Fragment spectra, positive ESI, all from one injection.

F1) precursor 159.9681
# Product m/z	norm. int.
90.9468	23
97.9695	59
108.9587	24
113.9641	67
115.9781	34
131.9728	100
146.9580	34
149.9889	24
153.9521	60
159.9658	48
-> Reads as inorganic or metal-containing ion. It comes off at 1.9 min.

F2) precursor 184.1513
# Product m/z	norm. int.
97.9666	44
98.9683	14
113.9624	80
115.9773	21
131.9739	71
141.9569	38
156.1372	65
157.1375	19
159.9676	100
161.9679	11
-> Reads as inorganic or metal-containing ion. It comes off at 1.9 min.

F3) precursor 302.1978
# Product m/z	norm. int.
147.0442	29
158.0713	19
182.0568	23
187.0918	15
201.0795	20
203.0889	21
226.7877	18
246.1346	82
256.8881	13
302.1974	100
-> Losses from the precursor: C4H8 to 246.1346. Formula: undetermined. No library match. It comes off at 2.0 min.

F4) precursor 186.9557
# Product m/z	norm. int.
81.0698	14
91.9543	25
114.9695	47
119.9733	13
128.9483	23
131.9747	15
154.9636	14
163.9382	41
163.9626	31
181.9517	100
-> Reads as inorganic or metal-containing ion. It comes off at 2.0 min.

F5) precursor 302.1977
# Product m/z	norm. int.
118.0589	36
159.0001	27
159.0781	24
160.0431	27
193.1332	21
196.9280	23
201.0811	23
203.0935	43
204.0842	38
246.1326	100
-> Losses from the precursor: C4H8 to 246.1326. Formula: undetermined. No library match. It comes off at 2.0 min.

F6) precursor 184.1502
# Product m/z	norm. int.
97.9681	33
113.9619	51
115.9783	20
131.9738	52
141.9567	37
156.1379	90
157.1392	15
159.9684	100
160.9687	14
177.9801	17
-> Reads as inorganic or metal-containing ion. It comes off at 2.0 min.

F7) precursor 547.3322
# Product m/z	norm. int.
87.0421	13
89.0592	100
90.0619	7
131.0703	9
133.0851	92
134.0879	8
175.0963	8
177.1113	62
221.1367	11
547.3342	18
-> [M+H]+ of C24H50O13; best candidate, uncertain: dodecaethylene glycol, OCCOCCOCCOCCOCCOCCOCCOCCOCCOCCOCCOCCO. Class: Organooxygen compounds. It comes off at 2.0 min.
Peak assignments: 547.3342: C24H51O13+ precursor | 221.1367: C10H21O5+ | 177.1113: C8H17O4+ | 175.0963: C8H15O4+ | 133.0851: C6H13O3+ | 131.0703: C6H11O3+ | 89.0592: C4H9O2+ | 87.0421: C4H7O2+
Possible structures for C24H50O13 [M+H]+ (probability): dodecaethylene glycol, OCCOCCOCCOCCOCCOCCOCCOCCOCCOCCOCCOCCO, p=70% | other, p=30%

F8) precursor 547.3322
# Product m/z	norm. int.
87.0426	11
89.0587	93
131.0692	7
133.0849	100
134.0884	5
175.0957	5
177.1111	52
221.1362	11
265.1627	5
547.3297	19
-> Likely dodecaethylene glycol, OCCOCCOCCOCCOCCOCCOCCOCCOCCOCCOCCOCCO (C24H50O13, [M+H]+). Class: Organooxygen compounds. It comes off at 2.2 min.
Peak assignments: 547.3297: C24H51O13+ precursor | 265.1627: C12H25O6+ (piece *CCOCCOCCOCCOCCOCCO) | 221.1362: C10H21O5+ (piece *CCOCCOCCOCCOCCO) | 177.1111: C8H17O4+ (piece *CCOCCOCCOCCO) | 175.0957: C8H15O4+ | 133.0849: C6H13O3+ (piece *CCOCCOCCO) | 131.0692: C6H11O3+ | 89.0587: C4H9O2+ (piece *CCOCCO) | 87.0426: C4H7O2+
Possible structures for C24H50O13 [M+H]+ (probability): dodecaethylene glycol, OCCOCCOCCOCCOCCOCCOCCOCCOCCOCCOCCOCCO, p=71% | other, p=29%

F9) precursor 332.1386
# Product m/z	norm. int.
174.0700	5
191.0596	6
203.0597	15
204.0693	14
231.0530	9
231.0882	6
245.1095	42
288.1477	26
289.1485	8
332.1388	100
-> Likely formula C17H18FN3O3 ([M+H]+, ion C17H19FN3O3+). Class: Quinolines and derivatives. It comes off at 2.2 min.
Peak assignments: 332.1388: C17H19FN3O3+ precursor | 288.1477: C16H19FN3O+ | 231.0882: C16H11N2+ | 231.0530: C12H8FN2O2+ | 191.0596: C10H8FN2O+ | 174.0700: C11H9FN+

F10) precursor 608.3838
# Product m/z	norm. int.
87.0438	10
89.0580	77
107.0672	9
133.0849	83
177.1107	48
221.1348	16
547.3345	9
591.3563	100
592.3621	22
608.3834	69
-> Likely HO-PEG13-OH, OCCOCCOCCOCCOCCOCCOCCOCCOCCOCCOCCOCCOCCO (C26H54O14, [M+NH4]+). Class: Organooxygen compounds. It comes off at 2.2 min.
Peak assignments: 608.3834: C26H58NO14+ precursor | 591.3563: C26H55O14+ | 221.1348: C10H21O5+ (piece *CCOCCOCCOCCOCCO) | 177.1107: C8H17O4+ (piece *CCOCCOCCOCCO) | 133.0849: C6H13O3+ (piece *CCOCCOCCO) | 89.0580: C4H9O2+ (piece *CCOCCO) | 87.0438: C4H7O2+
Possible structures for C26H54O14 [M+NH4]+ (probability): HO-PEG13-OH, OCCOCCOCCOCCOCCOCCOCCOCCOCCOCCOCCOCCOCCO, p=86% | other, p=14%

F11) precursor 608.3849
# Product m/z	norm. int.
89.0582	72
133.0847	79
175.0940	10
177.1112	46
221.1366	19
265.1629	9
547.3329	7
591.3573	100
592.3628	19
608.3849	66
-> Likely HO-PEG13-OH, OCCOCCOCCOCCOCCOCCOCCOCCOCCOCCOCCOCCOCCO (C26H54O14, [M+NH4]+). Class: Organooxygen compounds. It comes off at 2.3 min.
Peak assignments: 608.3849: C26H58NO14+ precursor | 591.3573: C26H55O14+ | 547.3329: C24H51O13+ (piece *OCCOCCOCCOCCOCCOCCOCCOCCOCCOCCOCCOCCO) | 265.1629: C12H25O6+ (piece *CCOCCOCCOCCOCCOCCO) | 221.1366: C10H21O5+ (piece *CCOCCOCCOCCOCCO) | 177.1112: C8H17O4+ (piece *CCOCCOCCOCCO) | 175.0940: C8H15O4+ | 133.0847: C6H13O3+ (piece *CCOCCOCCO) | 89.0582: C4H9O2+ (piece *CCOCCO)
Possible structures for C26H54O14 [M+NH4]+ (probability): HO-PEG13-OH, OCCOCCOCCOCCOCCOCCOCCOCCOCCOCCOCCOCCOCCO, p=86% | other, p=14%

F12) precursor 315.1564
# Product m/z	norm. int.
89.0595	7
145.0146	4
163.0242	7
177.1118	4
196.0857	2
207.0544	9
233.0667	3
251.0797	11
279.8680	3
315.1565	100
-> Small ions: 89.0595 C4H9O2+. Often a marker: 89.0595 (polyethylene glycol unit); isomers are possible. Formula: undetermined. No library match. It comes off at 2.3 min.

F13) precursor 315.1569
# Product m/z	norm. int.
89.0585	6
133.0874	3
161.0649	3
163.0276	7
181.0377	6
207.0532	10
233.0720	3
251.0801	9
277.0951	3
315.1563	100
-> Small ions: 89.0585 C4H9O2+. Often a marker: 89.0585 (polyethylene glycol unit); isomers are possible. Formula: undetermined. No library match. It comes off at 2.3 min.

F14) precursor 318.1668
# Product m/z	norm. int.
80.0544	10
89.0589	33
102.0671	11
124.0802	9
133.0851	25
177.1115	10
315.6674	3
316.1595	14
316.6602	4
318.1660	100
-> Small ions: 89.0589 C4H9O2+. Often a marker: 89.0589 (polyethylene glycol unit); isomers are possible. Formula: undetermined. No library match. It comes off at 2.3 min.

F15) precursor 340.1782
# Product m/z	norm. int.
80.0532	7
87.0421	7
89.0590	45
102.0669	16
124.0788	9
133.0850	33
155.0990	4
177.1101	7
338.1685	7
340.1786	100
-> Small ions: 89.0590 C4H9O2+, 87.0421 C4H7O2+. Often a marker: 89.0590 (polyethylene glycol unit); isomers are possible. Formula: undetermined. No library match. It comes off at 2.4 min.

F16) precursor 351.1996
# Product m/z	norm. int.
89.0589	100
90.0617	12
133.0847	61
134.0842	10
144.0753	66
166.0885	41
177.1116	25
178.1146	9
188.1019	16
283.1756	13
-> Ion formula probably C16H31O8+. This scan alone may not settle the call. It comes off at 2.4 min.
Peak assignments: 177.1116: C8H17O4+ | 133.0847: C6H13O3+ | 89.0589: C4H9O2+

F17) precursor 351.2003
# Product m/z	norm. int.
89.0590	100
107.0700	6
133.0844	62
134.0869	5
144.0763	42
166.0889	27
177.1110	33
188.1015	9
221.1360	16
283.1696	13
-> Likely formula C16H30O8 ([M+H]+, ion C16H31O8+). This scan alone may not settle the call. It comes off at 2.4 min.
Peak assignments: 221.1360: C10H21O5+ | 177.1110: C8H17O4+ | 133.0844: C6H13O3+ | 107.0700: C4H11O3+ | 89.0590: C4H9O2+

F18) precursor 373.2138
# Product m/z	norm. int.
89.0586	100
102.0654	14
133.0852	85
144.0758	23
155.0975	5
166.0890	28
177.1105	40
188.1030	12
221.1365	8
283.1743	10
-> Probably not a sample metabolite as such: magnesium adduct ion, MgC11H33N4O8+. It comes off at 2.4 min.

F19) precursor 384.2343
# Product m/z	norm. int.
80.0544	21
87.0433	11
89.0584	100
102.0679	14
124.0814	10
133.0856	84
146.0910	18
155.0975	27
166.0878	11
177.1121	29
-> Likely formula C18H35NO6 ([M+Na]+, ion C18H35NNaO6+). Class: Carboxylic acids and derivatives. This ion alone may not settle the call. It comes off at 2.5 min.
Peak assignments: 177.1121: C8H17O4+ | 133.0856: C6H13O3+ | 89.0584: C4H9O2+ | 87.0433: C4H7O2+

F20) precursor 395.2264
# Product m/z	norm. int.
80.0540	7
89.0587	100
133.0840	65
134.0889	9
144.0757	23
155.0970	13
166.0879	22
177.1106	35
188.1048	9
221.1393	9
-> Probably not a sample metabolite as such: magnesium adduct ion, MgC18H33N3O5+. It comes off at 2.5 min.

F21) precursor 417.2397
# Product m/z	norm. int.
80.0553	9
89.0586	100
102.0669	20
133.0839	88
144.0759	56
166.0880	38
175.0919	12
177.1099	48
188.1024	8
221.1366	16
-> Probably not a sample metabolite as such: magnesium adduct ion, MgC13H37N4O9+. It comes off at 2.5 min.

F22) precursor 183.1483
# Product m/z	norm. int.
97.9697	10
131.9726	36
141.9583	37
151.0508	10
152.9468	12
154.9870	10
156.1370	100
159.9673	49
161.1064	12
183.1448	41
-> Likely formula C10H18N2O ([M+H]+, ion C10H19N2O+). Much of the strong signal is not assigned to this ion. It comes off at 2.6 min.

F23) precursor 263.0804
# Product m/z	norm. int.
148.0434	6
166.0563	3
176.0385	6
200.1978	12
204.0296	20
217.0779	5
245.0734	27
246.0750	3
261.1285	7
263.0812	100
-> Composition C13H12FN2O3+; not identified further. This scan alone may not settle the call. It comes off at 2.7 min.

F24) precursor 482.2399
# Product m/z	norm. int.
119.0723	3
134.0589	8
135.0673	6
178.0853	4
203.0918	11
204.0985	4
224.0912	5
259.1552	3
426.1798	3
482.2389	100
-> Formula: undetermined. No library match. It comes off at 2.8 min.

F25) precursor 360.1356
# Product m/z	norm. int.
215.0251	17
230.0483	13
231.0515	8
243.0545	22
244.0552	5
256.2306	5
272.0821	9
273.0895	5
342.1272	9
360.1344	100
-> Likely formula C18H21N3O3S ([M+H]+, ion C18H22N3O3S+). This scan alone may not settle the call. It comes off at 2.8 min.
Peak assignments: 360.1344: C18H22N3O3S+ precursor | 342.1272: C18H20N3O2S+ | 272.0821: C14H14N3OS+ | 215.0251: C11H7N2OS+

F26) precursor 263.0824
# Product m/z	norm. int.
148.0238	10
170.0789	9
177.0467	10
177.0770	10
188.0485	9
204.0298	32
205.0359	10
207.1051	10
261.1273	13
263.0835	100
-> Losses from the precursor: C2H5NO2 to 188.0485. Formula: undetermined. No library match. It comes off at 2.8 min.

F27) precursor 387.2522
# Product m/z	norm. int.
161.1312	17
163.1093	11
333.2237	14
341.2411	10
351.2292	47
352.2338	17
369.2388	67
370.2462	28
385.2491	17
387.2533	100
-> Likely formula C24H34O4 ([M+H]+, ion C24H35O4+). It comes off at 2.8 min.
Peak assignments: 387.2533: C24H35O4+ precursor | 369.2388: C24H33O3+ | 351.2292: C24H31O2+ | 163.1093: C11H15O+ | 161.1312: C12H17+

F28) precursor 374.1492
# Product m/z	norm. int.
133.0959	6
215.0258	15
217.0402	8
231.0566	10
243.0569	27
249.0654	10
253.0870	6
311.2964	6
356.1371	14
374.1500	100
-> Losses from the precursor: H2O to 356.1371. Candidate ion formulas, none certain: C19H21FN3O4+ (score 0.70, explains 79%). The first would be C19H20FN3O4 as [M+H]+. Under C19H21FN3O4+: fragments: 356.1371 C19H19FN3O3+, 253.0870 C13H14FO4+, 249.0654 C12H10FN2O3+, 231.0566 C12H8FN2O2+, 217.0402 C11H6FN2O2+, 133.0959 C5H13N2O2+. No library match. It comes off at 2.8 min.

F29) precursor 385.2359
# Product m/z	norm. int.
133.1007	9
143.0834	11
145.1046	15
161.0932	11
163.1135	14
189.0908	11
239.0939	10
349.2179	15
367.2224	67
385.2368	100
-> Ion formula probably C24H33O4+. It comes off at 2.9 min.
Peak assignments: 385.2368: C24H33O4+ precursor | 367.2224: C24H31O3+ | 189.0908: C12H13O2+ | 143.0834: C11H11+ | 133.1007: C10H13+

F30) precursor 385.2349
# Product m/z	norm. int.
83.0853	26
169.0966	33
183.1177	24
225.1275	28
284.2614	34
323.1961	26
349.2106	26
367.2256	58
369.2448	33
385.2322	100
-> Ion formula probably C24H33O4+. It comes off at 2.9 min.

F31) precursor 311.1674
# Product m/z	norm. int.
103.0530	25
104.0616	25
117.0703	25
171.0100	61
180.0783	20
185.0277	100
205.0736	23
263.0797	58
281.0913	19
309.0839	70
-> Formula: undetermined. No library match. It comes off at 2.9 min.

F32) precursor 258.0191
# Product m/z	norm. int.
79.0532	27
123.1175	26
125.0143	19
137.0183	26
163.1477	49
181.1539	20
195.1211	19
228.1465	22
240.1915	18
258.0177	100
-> Formula: undetermined. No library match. It comes off at 2.9 min.

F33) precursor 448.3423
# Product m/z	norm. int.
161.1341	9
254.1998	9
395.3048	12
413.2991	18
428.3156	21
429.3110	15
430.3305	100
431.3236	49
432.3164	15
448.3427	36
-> Ion formula probably C27H46NO4+. Class: Steroids and steroid derivatives. It comes off at 3.0 min.
Peak assignments: 448.3427: C27H46NO4+ precursor | 430.3305: C27H44NO3+ | 413.2991: C27H41O3+

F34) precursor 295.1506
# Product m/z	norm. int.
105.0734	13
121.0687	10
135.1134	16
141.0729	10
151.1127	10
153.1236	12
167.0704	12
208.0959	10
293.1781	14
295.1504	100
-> Ion formula probably C14H24NaO5+. This scan alone may not settle the call. It comes off at 3.0 min.

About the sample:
Sample origin: Homo sapiens
Mass spectrometer: maXis
Study design: Stool or swab samples from American Gut Project participants were compared by dietary plant diversity: people eating more than 30 types of plants per week versus fewer than 10. Untargeted LC-MS data were processed with MZmine for feature-based molecular networking.
Method: maXis QTOF LC-MS
Title: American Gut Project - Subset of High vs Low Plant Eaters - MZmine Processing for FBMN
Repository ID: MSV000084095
